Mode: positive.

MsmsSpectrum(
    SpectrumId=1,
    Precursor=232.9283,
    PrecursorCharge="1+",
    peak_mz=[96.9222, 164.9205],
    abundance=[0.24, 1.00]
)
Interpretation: Reads as inorganic or metal-containing ion. This scan alone may not settle the call. Confidence 0.78. Retention time: 0.6 min.

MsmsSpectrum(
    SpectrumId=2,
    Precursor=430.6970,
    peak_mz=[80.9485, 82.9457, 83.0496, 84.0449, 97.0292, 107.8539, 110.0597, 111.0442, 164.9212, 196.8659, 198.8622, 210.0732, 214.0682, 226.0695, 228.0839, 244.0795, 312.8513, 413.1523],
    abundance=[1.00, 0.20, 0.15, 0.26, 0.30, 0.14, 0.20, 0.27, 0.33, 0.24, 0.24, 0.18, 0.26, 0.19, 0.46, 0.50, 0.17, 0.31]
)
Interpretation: Reads as inorganic or metal-containing ion. This scan alone may not settle the call. Confidence 0.72. Retention time: 0.6 min.

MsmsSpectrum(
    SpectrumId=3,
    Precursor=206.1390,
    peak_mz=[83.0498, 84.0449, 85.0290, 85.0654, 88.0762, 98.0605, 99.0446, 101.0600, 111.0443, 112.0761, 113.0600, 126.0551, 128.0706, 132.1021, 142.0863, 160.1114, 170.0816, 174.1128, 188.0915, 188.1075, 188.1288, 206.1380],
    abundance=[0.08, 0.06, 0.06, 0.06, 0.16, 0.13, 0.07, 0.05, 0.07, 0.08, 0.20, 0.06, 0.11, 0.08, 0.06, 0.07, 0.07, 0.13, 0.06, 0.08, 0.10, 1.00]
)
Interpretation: Ion C9H20NO4+, likely [M+H]+ of C9H19NO4; structure open. Confidence 0.71. Retention time: 0.6 min.
Peak formulas, by exact mass: 83.0498: C5H7O+; 84.0449: C4H6NO+; 85.0290: C4H5O2+; 85.0654: C5H9O+; 88.0762: C4H10NO+; 98.0605: C5H8NO+; 99.0446: C5H7O2+; 101.0600: C5H9O2+; 111.0443: C6H7O2+; 112.0761: C6H10NO+; 113.0600: C6H9O2+; 126.0551: C6H8NO2+; 128.0706: C6H10NO2+; 132.1021: C6H14NO2+; 142.0863: C7H12NO2+; 174.1128: C8H16NO3+; 188.1288: C9H18NO3+; 206.1380: precursor

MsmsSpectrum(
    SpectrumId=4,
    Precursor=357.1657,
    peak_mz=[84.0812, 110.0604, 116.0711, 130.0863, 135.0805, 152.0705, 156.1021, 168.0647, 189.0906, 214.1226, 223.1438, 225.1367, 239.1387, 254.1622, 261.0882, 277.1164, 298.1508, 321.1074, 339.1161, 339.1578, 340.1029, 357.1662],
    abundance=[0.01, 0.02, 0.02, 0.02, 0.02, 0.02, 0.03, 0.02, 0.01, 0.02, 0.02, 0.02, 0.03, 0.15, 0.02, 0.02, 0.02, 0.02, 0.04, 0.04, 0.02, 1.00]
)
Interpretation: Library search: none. No formula scored well. Fragments with one fitting formula: 156.1021 C8H14NO2+, 135.0805 C9H11O+, 130.0863 C6H12NO2+, 116.0711 C5H10NO2+, 110.0604 C6H8NO+, 84.0812 C5H10N+. Retention time: 0.7 min.

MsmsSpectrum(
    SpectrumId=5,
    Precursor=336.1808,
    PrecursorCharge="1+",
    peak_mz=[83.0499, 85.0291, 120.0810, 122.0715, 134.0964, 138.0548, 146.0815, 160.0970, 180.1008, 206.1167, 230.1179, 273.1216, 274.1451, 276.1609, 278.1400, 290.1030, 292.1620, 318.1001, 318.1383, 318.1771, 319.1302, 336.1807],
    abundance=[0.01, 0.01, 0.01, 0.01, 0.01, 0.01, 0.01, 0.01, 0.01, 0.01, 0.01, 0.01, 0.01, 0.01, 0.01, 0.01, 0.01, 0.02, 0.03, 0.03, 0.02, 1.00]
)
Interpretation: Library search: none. No formula scored well. Mass differences fit C2H4O2 to 276.1609. Fragments with one fitting formula: 160.0970 C7H14NO3+, 146.0815 C6H12NO3+, 134.0964 C9H12N+, 122.0715 C6H8N3+, 120.0810 C8H10N+, 85.0291 C4H5O2+, 83.0499 C5H7O+. Retention time: 0.7 min.

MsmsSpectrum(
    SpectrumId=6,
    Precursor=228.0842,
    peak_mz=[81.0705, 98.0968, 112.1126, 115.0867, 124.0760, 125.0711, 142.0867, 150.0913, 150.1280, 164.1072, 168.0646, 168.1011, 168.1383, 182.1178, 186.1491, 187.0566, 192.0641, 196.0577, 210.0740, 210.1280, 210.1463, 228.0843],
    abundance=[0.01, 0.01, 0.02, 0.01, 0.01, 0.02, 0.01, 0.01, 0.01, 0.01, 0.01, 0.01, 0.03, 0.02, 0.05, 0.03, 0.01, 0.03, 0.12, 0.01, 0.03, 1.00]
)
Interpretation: Ion C8H15NNaO5+, likely [M+Na]+ of C8H15NO5; structure open. Retention time: 0.7 min.

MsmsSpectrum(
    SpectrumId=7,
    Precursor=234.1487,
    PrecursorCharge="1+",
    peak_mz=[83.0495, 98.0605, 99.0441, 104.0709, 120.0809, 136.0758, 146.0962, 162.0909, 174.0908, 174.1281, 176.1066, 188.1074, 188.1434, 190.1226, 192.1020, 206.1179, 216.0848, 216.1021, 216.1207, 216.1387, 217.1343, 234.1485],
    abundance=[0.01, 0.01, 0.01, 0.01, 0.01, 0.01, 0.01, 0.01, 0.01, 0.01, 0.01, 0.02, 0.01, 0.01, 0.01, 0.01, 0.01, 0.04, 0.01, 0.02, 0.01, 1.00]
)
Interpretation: Ion formula C14H20NO2+; adduct and structure open. Confidence 0.98. Retention time: 0.7 min.
Peak formulas, by exact mass: 83.0495: C5H7O+; 98.0605: C5H8NO+; 99.0441: C5H7O2+; 104.0709: C4H10NO2+; 120.0809: C8H10N+; 136.0758: C8H10NO+; 146.0962: C10H12N+; 162.0909: C10H12NO+; 174.1281: C12H16N+; 176.1066: C11H14NO+; 188.1074: C12H14NO+; 188.1434: C13H18N+; 190.1226: C12H16NO+; 192.1020: C11H14NO2+; 206.1179: C12H16NO2+; 216.1387: C14H18NO+; 234.1485: precursor

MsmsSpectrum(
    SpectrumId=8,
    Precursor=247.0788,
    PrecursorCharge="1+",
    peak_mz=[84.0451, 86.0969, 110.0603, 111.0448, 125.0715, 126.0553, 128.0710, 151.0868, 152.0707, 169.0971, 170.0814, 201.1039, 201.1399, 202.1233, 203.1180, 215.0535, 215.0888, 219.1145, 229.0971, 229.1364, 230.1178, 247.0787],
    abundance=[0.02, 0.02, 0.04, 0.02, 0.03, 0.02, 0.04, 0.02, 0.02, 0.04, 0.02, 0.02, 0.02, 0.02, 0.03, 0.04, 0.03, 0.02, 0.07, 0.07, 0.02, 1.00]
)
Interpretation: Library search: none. No formula scored well. Mass differences fit CH4O to 215.0535. Fragments with one fitting formula: 170.0814 C8H12NO3+, 152.0707 C8H10NO2+, 151.0868 C8H11N2O+, 128.0710 C6H10NO2+, 126.0553 C6H8NO2+, 125.0715 C6H9N2O+, 111.0448 C6H7O2+, 110.0603 C6H8NO+. Retention time: 0.8 min.

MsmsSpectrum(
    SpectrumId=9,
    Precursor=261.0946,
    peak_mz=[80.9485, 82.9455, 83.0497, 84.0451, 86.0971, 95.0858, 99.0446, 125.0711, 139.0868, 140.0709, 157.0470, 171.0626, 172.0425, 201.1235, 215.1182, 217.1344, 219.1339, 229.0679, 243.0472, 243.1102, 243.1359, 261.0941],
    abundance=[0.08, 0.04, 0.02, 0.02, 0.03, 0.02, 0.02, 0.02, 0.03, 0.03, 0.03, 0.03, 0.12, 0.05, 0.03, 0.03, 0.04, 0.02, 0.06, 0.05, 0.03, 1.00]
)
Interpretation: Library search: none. No formula scored well. Fragments with one fitting formula: 140.0709 C7H10NO2+, 139.0868 C7H11N2O+, 125.0711 C6H9N2O+, 99.0446 C5H7O2+, 95.0858 C7H11+, 86.0971 C5H12N+, 84.0451 C4H6NO+, 83.0497 C5H7O+. Retention time: 0.8 min.

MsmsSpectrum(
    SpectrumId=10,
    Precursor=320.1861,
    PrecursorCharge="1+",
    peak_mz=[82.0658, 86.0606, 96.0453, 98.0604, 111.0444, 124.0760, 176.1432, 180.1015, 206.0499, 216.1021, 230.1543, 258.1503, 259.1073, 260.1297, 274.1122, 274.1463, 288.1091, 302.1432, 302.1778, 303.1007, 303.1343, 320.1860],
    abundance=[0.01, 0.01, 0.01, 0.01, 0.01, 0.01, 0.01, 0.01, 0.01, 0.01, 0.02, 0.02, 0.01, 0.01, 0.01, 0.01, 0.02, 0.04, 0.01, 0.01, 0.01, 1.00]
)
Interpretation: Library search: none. No formula scored well. Mass differences fit H2O to 302.1778, C2H6O to 274.1463. Fragments with one fitting formula: 124.0760 C7H10NO+, 111.0444 C6H7O2+, 98.0604 C5H8NO+, 86.0606 C4H8NO+, 82.0658 C5H8N+. Retention time: 0.8 min.

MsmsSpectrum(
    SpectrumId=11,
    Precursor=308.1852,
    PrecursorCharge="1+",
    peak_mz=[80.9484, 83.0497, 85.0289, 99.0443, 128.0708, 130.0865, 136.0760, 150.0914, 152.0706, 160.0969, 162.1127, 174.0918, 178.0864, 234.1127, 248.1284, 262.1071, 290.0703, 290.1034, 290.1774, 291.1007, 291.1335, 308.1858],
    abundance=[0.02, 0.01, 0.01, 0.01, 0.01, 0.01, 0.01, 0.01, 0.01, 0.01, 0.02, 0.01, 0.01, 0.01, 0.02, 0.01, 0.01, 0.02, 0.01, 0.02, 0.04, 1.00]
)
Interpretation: Ion formula probably C17H26NO4+. Confidence 0.68. Retention time: 0.8 min.
Peak formulas, by exact mass: 83.0497: C5H7O+; 85.0289: C4H5O2+; 99.0443: C5H7O2+; 128.0708: C6H10NO2+; 130.0865: C6H12NO2+; 136.0760: C8H10NO+; 150.0914: C9H12NO+; 152.0706: C8H10NO2+; 160.0969: C7H14NO3+; 162.1127: C7H16NO3+; 174.0918: C11H12NO+; 178.0864: C10H12NO2+; 234.1127: C13H16NO3+; 248.1284: C14H18NO3+; 308.1858: precursor

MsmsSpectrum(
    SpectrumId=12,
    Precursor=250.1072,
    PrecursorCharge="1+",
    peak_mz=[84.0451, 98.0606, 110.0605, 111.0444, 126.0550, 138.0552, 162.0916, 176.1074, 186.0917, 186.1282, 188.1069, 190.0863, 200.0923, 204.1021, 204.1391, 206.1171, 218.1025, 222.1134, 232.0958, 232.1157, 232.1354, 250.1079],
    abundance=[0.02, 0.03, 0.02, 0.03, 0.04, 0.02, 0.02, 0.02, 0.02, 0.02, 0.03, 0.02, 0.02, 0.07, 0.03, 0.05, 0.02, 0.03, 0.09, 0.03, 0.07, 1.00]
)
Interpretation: Ion formula C13H16NO4+; adduct and structure open. Confidence 0.99. Retention time: 1.0 min.
Peak formulas, by exact mass: 84.0451: C4H6NO+; 98.0606: C5H8NO+; 110.0605: C6H8NO+; 111.0444: C6H7O2+; 126.0550: C6H8NO2+; 138.0552: C7H8NO2+; 162.0916: C10H12NO+; 176.1074: C11H14NO+; 186.0917: C12H12NO+; 188.1069: C12H14NO+; 190.0863: C11H12NO2+; 200.0923: C9H14NO4+; 204.1021: C12H14NO2+; 222.1134: C12H16NO3+; 250.1079: precursor

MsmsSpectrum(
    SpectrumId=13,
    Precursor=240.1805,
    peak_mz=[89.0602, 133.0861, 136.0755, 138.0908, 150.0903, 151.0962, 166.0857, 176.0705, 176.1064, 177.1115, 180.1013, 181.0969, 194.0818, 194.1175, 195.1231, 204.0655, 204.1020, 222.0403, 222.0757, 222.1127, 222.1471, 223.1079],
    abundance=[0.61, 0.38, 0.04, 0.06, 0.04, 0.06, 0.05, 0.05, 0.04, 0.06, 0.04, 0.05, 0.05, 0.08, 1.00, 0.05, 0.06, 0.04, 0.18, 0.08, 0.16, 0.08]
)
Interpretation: [M+NH4]+ of C10H22O5; best candidate, uncertain: 3,6,9,12-Tetraoxatetradecan-1-ol, CCOCCOCCOCCOCCO. This scan alone may not settle the call. Confidence 0.68. Retention time: 1.3 min.
Candidates for C10H22O5 [M+NH4]+, with the chance of each: 3,6,9,12-Tetraoxatetradecan-1-ol, CCOCCOCCOCCOCCO 0.68; other 0.32
Peak formulas, by exact mass: 89.0602: C4H9O2+; 151.0962: C6H15O4+; 195.1231: C8H19O5+

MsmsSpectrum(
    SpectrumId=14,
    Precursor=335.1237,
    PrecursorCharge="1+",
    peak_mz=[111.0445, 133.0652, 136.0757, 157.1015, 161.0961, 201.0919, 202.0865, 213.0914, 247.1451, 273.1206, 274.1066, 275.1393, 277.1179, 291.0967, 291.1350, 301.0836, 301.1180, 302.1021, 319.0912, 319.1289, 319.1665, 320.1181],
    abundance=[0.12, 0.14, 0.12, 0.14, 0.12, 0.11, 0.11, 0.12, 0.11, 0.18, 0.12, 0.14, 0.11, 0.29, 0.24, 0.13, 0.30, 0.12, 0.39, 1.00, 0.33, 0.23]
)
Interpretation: Ion formula probably C16H19N2O6+. This ion alone may not settle the call. Retention time: 1.4 min.

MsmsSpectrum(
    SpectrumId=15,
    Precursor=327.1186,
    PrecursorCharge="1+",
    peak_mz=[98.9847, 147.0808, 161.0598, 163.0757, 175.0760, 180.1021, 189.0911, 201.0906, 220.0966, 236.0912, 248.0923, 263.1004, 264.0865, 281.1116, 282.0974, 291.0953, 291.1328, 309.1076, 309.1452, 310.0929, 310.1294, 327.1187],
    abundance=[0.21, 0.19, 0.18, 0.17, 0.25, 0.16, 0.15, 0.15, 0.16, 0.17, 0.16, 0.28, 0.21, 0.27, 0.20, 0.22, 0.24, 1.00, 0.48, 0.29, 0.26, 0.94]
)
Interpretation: Ion formula C14H19N2O7+; adduct and structure open. Confidence 0.95. Retention time: 1.5 min.
Peak formulas, by exact mass: 147.0808: C10H11O+; 161.0598: C10H9O2+; 163.0757: C10H11O2+; 175.0760: C11H11O2+; 180.1021: C10H14NO2+; 189.0911: C12H13O2+; 220.0966: C12H14NO3+; 248.0923: C13H14NO4+; 264.0865: C13H14NO5+; 282.0974: C13H16NO6+; 310.0929: C14H16NO7+; 327.1187: precursor

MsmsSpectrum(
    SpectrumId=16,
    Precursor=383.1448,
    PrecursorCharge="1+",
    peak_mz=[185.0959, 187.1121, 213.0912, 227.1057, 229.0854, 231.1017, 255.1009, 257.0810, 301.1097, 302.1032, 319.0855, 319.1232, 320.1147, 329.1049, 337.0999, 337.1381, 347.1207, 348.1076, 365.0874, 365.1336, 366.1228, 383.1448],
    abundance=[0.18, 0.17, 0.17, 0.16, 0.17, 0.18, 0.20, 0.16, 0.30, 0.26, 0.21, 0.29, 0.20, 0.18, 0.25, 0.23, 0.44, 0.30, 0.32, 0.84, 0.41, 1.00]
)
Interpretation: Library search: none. No formula scored well. Retention time: 2.0 min.

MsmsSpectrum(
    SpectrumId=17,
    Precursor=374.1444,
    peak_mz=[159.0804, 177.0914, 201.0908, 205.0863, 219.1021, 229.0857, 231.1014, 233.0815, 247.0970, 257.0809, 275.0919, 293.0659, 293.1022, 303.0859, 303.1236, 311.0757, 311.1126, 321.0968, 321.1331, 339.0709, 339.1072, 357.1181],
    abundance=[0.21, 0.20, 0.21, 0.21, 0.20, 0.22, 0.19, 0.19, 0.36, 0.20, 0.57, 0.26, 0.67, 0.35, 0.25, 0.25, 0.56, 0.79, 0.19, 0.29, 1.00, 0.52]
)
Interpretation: Ion C16H24NO9+, likely [M+NH4]+ of C16H20O9; structure open. Confidence 0.99. Retention time: 2.1 min.
Peak formulas, by exact mass: 159.0804: C11H11O+; 177.0914: C11H13O2+; 201.0908: C13H13O2+; 205.0863: C12H13O3+; 219.1021: C13H15O3+; 229.0857: C14H13O3+; 231.1014: C14H15O3+; 233.0815: C13H13O4+; 247.0970: C14H15O4+; 257.0809: C15H13O4+; 275.0919: C15H15O5+; 293.0659: C14H13O7+; 293.1022: C15H17O6+; 311.1126: C15H19O7+; 357.1181: C16H21O9+

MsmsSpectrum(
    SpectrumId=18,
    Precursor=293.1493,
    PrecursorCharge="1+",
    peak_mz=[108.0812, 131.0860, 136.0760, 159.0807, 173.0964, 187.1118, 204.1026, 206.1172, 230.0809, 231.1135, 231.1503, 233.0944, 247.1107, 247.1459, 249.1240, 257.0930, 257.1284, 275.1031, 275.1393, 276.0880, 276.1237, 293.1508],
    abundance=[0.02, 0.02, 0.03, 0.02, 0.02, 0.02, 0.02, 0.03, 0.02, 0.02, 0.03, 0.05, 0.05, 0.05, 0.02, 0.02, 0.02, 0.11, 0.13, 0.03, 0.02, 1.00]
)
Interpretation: Ion formula C15H21N2O4+; adduct and structure open. This scan alone may not settle the call. Confidence 0.96. Retention time: 2.2 min.
Peak formulas, by exact mass: 108.0812: C7H10N+; 131.0860: C10H11+; 136.0760: C8H10NO+; 159.0807: C11H11O+; 173.0964: C12H13O+; 187.1118: C13H15O+; 204.1026: C12H14NO2+; 230.0809: C13H12NO3+; 231.1135: C13H15N2O2+; 231.1503: C14H19N2O+; 247.1459: C14H19N2O2+; 249.1240: C13H17N2O3+; 257.1284: C15H17N2O2+; 275.1393: C15H19N2O3+; 276.1237: C15H18NO4+; 293.1508: precursor

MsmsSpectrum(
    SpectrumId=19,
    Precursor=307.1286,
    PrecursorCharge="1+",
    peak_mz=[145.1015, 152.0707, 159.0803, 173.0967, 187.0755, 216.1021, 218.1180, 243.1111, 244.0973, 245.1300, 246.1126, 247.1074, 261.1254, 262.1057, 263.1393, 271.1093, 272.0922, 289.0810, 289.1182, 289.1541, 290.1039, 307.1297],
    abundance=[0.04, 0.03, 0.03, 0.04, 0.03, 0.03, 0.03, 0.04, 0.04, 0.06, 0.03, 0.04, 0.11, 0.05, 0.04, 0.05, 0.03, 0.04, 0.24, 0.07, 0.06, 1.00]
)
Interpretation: Ion formula C15H19N2O5+; adduct and structure open. Confidence 1.00. Retention time: 2.2 min.
Peak formulas, by exact mass: 145.1015: C11H13+; 152.0707: C8H10NO2+; 159.0803: C11H11O+; 173.0967: C12H13O+; 187.0755: C12H11O2+; 216.1021: C13H14NO2+; 218.1180: C13H16NO2+; 243.1111: C11H17NO5+•; 244.0973: C14H14NO3+; 245.1300: C14H17N2O2+; 246.1126: C14H16NO3+; 263.1393: C14H19N2O3+; 271.1093: C15H15N2O3+; 272.0922: C15H14NO4+; 290.1039: C15H16NO5+; 307.1297: precursor

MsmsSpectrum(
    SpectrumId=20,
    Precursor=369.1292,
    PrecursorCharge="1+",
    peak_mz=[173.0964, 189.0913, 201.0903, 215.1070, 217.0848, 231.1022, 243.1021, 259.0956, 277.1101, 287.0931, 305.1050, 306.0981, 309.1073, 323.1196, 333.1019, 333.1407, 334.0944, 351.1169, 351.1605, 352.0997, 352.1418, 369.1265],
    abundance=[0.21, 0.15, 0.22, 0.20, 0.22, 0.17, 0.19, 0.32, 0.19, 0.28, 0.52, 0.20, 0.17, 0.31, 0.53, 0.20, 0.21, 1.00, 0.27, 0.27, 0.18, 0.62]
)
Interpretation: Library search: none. No formula scored well. Mass differences fit H2O + NH3 to 334.0944. Retention time: 2.3 min.

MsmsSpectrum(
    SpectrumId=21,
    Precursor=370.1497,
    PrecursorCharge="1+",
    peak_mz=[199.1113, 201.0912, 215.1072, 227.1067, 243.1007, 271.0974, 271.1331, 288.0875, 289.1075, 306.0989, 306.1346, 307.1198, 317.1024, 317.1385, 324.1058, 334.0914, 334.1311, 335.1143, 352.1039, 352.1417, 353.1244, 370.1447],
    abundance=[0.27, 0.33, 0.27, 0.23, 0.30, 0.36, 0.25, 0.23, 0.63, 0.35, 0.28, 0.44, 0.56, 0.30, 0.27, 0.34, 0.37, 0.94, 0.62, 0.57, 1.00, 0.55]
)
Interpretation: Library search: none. Tentative formulas, best first: C17H24NO8+ (score 0.92, explains 53%). Under C17H24NO8+: fragments: 353.1244 C17H21O8+, 335.1143 C17H19O7+, 317.1024 C17H17O6+, 306.1346 C16H20NO5+, 306.0989 C15H16NO6+, 289.1075 C16H17O5+, 288.0875 C15H14NO5+, 271.0974 C16H15O4+, 227.1067 C15H15O2+, 215.1072 C14H15O2+, 201.0912 C13H13O2+. Mass differences fit NH3 to 353.1244, H2O to 352.1417, H2O + NH3 to 335.1143, 2 H2O to 334.1311. Retention time: 2.7 min.

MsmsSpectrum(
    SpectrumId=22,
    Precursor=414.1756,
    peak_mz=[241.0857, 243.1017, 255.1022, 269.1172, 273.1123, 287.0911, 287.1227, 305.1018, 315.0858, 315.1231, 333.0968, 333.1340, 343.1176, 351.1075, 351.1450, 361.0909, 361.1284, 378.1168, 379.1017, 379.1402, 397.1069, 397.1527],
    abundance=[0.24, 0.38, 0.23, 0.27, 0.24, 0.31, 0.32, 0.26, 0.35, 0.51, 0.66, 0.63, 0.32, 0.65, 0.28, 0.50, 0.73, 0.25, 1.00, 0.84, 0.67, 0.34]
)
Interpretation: Ion formula C19H28NO9+; adduct and structure open. Confidence 1.00. Retention time: 3.0 min.
Peak formulas, by exact mass: 255.1022: C16H15O3+; 269.1172: C17H17O3+; 273.1123: C16H17O4+; 315.1231: C18H19O5+; 333.1340: C18H21O6+; 351.1075: C17H19O8+; 351.1450: C18H23O7+; 361.1284: C19H21O7+; 379.1402: C19H23O8+

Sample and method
Source given for the study: environmental samples
Mass spectrometer: Q Exactive
Preparation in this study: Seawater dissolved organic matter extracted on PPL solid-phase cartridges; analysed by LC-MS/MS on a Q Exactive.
Extract: PPL solid phase extraction
Setting: coastal survey (MBHUI)
Material: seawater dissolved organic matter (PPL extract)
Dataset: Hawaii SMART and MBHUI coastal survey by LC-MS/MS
Tags: DOM, Hawaii, Non-targeted LC-MS/MS
